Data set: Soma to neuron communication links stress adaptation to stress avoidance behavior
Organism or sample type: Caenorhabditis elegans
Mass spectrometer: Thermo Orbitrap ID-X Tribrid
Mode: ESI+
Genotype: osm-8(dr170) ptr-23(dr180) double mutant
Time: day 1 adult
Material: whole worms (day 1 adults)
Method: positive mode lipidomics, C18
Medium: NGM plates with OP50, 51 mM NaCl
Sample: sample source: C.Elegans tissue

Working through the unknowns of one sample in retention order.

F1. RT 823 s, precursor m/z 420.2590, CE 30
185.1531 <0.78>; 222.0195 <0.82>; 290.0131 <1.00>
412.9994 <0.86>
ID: Best ion formula, uncertain: C20H38NO8+. A better scan would help confirm this. Much of the strong signal is not assigned to this ion.

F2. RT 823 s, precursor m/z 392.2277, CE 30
57.0699 <0.09> "C4H9+"; 71.0856 <0.14> "C5H11+"; 88.1120 <0.09> "C5H14N+"
149.0231 <1.00> "C8H5O3+"; 150.0266 <0.44>; 167.0343 <0.09> "C8H7O4+"
270.7699 <0.06>
ID: Best ion formula, uncertain: C18H34NO8+. Another ion of the same compound would help confirm this. The spectrum may be mixed.

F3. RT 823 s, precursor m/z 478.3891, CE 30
88.1117 <1.00> "C5H14N+"; 123.9219 <0.13>; 155.9216 <0.16>
345.0130 <0.15>
ID: Best ion formula, uncertain: C29H52NO4+. Likely class: Steroids and steroid derivatives. The spectrum may be mixed.

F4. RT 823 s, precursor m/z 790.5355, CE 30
120.9662 <0.09>; 164.0087 <0.14> "C2H8NNaO4P+"; 184.0733 <1.00>
185.0767 <0.40>; 186.0776 <0.29>; 627.5334 <0.09> "C41H71O4+"
649.5173 <0.15>
ID: Best ion formula, uncertain: C43H78NNaO8P+. A better scan would help confirm this.

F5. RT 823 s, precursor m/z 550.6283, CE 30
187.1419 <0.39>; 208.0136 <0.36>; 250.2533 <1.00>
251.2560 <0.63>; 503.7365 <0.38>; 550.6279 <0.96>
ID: Best ion formula, uncertain: C38H80N+.

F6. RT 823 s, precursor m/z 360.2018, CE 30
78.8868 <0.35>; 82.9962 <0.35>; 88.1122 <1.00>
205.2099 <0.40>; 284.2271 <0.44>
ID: Best ion formula, uncertain: C17H30NO7+. Another ion of the same compound would help confirm this. The spectrum may be mixed.

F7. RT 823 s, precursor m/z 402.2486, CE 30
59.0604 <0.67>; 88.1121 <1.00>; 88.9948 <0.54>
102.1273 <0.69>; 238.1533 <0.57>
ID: Best ion formula, uncertain: C20H36NO7+. Another ion of the same compound would help confirm this. Much of the strong signal is not assigned to this ion. The spectrum may be mixed.

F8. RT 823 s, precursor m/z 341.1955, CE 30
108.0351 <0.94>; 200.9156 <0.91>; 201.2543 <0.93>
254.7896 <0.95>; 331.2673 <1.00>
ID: Best ion formula, uncertain: C18H29O6+. A better scan would help confirm this. Much of the strong signal is not assigned to this ion. The spectrum may be mixed.

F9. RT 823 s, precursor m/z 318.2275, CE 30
67.8965 <0.74>; 99.0441 <0.85> "C5H7O2+"; 101.0598 <0.91> "C5H9O2+"
110.8879 <0.63>; 113.0599 <0.96> "C6H9O2+"; 115.0752 <1.00> "C6H11O2+"
202.8986 <0.70>
ID: Best ion formula, uncertain: C16H32NO5+. A better scan would help confirm this. The spectrum may be mixed.

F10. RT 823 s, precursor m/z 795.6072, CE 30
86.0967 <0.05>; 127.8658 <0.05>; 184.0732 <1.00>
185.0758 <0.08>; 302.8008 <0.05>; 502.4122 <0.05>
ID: Likely the lipid PC O-38:5 (C46H84NO7P, [M+H]+). The selected precursor is its M+1 isotope peak. The spectrum may be mixed.

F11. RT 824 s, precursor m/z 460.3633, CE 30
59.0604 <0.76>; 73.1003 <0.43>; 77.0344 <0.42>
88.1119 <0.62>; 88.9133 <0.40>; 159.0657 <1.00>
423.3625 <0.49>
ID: Ion formula C25H50NO6+; adduct and structure open. A better scan would help confirm this. Much of the strong signal is not assigned to this ion. The spectrum may be mixed.

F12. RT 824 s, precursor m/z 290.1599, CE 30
127.0760 <0.48> "C7H11O2+"; 167.1072 <0.28> "C10H15O2+"; 169.0864 <1.00> "C9H13O3+"
227.1285 <0.57>
ID: Ion C13H24NO6+, likely [M+NH4]+ of C13H20O6; structure open. A better scan would help confirm this.

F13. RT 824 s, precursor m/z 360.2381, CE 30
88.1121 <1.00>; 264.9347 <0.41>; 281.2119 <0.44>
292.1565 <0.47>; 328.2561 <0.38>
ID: Best ion formula, uncertain: C18H34NO6+. The spectrum may be mixed.

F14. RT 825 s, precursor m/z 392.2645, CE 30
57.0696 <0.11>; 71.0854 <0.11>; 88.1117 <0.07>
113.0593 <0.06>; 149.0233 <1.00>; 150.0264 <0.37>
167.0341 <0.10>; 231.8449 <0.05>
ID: Small ions: 113.0593 C6H9O2+, 88.1117 C5H14N+, 71.0854 C5H11+, 57.0696 C4H9+. The spectrum may be mixed.

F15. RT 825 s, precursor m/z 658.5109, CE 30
89.0596 <1.00> "C4H9O2+"; 133.0863 <0.78> "C6H13O3+"; 177.1111 <0.23> "C8H17O4+"
442.1692 <0.24>
ID: Ion C33H72NO11+, likely [M+NH4]+ of C33H68O11; structure open. A better scan would help confirm this. The spectrum may be mixed.
Possible structures for C33H68O11 [M+NH4]+ (probability): C13-Alcohol-10-ethoxylate, CCCCCCCCCCCCCOCCOCCOCCOCCOCCOCCOCCOCCOCCOCCO (0.18); other (0.82)

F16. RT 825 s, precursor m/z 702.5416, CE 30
83.9078 <0.17>; 85.1012 <0.38> "C6H13+"; 89.0597 <0.51>
115.0388 <0.18> "C5H7O3+"; 133.0856 <0.52>; 561.5251 <1.00>
ID: Best ion formula, uncertain: C39H77NO7P+.

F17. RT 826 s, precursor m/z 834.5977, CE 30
95.0854 <0.05> "C7H11+"; 109.1008 <0.05> "C8H13+"; 121.1015 <0.04>
146.9817 <1.00> "C2H5NaO4P+"; 184.0736 <0.27>; 559.4852 <0.04>
629.5542 <0.28>; 651.5333 <0.84> "C43H71O4+"; 652.5329 <0.09>
767.2331 <0.04>; 775.5253 <0.34> "C43H77NaO8P+"; 776.5492 <0.04>
834.5964 <0.27> "C46H86NNaO8P+ precursor"
ID: Best ion formula, uncertain: C46H86NNaO8P+. Likely class: Glycerophospholipids.

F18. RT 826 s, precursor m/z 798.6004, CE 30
86.0965 <0.04>; 184.0732 <1.00> "C5H15NO4P+"
ID: Best ion formula, uncertain: C45H85NO8P+.

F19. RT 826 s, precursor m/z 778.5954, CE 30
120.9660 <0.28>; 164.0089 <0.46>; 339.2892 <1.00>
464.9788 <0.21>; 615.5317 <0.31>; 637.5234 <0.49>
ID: Best ion formula, uncertain: C42H85NO9P+. A better scan would help confirm this.

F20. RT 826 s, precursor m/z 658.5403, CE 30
89.0599 <0.58>; 133.0856 <1.00>; 337.2731 <0.29> "C21H37O3+"
628.7076 <0.19>
ID: Ion C41H72NO5+, likely [M+NH4]+ of C41H68O5; structure open.

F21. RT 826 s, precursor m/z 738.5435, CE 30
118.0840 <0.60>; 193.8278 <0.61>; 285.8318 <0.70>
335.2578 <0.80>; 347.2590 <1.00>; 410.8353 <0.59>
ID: Best ion formula, uncertain: C42H77NO7P+.

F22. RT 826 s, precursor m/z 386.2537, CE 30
74.0969 <0.45> "C4H12N+"; 88.1119 <1.00> "C5H14N+"; 91.0662 <0.43>
97.0647 <0.46> "C6H9O+"; 179.1672 <0.43>
ID: Best ion formula, uncertain: C20H36NO6+. A better scan would help confirm this. The spectrum may be mixed.

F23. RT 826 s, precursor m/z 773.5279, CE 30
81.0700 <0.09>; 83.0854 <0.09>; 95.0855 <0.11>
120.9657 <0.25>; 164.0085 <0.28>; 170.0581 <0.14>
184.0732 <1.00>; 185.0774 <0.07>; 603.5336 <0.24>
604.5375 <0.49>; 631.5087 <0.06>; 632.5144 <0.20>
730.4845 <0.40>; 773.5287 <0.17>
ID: Best ion formula, uncertain: C43H76NNaO7P+. Likely class: Glycerophospholipids. The selected precursor is its M+1 isotope peak. The spectrum may be mixed.

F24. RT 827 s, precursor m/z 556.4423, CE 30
89.0595 <1.00> "C4H9O2+"; 133.0861 <0.81> "C6H13O3+"; 177.1125 <0.72> "C8H17O4+"
271.0339 <0.50>
ID: Ion C28H62NO9+, likely [M+NH4]+ of C28H58O9; structure open.
Possible structures for C28H58O9 [M+NH4]+ (probability): Octaethylene glycol monododecyl ether, CCCCCCCCCCCCOCCOCCOCCOCCOCCOCCOCCOCCO (0.30); CCCCCCOCCOCCOCCOCCOCCOCCOCCOCCOCCCCCC (0.05); CCCCCCCOCCOCCOCCOCCOCCOCCOCCOCCOCCCCC (0.04); other (0.61)

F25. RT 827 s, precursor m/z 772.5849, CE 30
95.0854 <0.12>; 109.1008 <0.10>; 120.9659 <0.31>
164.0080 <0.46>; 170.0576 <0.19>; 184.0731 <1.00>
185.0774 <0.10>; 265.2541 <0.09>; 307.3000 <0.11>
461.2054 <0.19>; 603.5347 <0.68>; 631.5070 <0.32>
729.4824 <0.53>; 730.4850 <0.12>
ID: Ion C43H83NO8P+, likely [M+H]+ of C43H82NO8P; structure open. The spectrum may be mixed.

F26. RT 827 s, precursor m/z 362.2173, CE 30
71.0778 <0.46>; 72.0136 <0.44>; 97.0647 <0.63> "C6H9O+"
99.0440 <1.00> "C5H7O2+"
ID: Best ion formula, uncertain: C17H32NO7+.
Possible structures for C17H28O7 [M+NH4]+ (probability): [6-oxo-6-(2-prop-2-enoyloxyethoxy)hexyl] 6-hydroxyhexanoate, C=CC(=O)OCCOC(=O)CCCCCOC(=O)CCCCCO (0.34); other (0.66)

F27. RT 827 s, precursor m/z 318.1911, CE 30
69.0705 <0.48> "C5H9+"; 97.0642 <0.66> "C6H9O+"; 99.0436 <1.00> "C5H7O2+"
101.0599 <0.58> "C5H9O2+"; 115.0758 <0.51> "C6H11O2+"; 145.9575 <0.49>
157.0860 <0.59> "C8H13O3+"; 181.9420 <0.42>
ID: Ion C15H28NO6+, likely [M+NH4]+ of C15H24O6; structure open.

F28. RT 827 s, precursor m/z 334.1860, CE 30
97.0646 <1.00> "C6H9O+"; 99.0435 <0.50> "C5H7O2+"; 101.0595 <0.78> "C5H9O2+"
183.1801 <0.38>; 236.0847 <0.41>; 256.1424 <0.34>
283.1671 <0.37>
ID: Best ion formula, uncertain: C15H28NO7+. A better scan would help confirm this.

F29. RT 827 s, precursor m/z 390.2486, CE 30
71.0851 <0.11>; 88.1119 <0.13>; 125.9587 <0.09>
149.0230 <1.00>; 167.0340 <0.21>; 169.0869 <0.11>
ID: Small ions: 88.1119 C5H14N+, 71.0851 C5H11+.
